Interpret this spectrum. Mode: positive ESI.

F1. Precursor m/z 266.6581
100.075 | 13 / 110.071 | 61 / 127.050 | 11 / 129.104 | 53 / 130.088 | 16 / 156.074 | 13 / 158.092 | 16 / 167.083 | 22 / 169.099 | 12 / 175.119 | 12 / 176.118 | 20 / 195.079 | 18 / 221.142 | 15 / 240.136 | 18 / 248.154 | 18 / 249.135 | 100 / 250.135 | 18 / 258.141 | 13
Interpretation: Unknown. Retention time: 49 s.

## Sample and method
Species: Staphylococcus aureus
MS platform: maXis
Material: culture XAD16 extract
Medium: BHI with XAD16
Setting: anaerobic
Treatment: monoculture
Extract: methanol-water (4:1)
Method: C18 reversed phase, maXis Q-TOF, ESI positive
Strain: JE2
Data set: C.acnes and S.aureus BHI coculture Pre XAD
Repository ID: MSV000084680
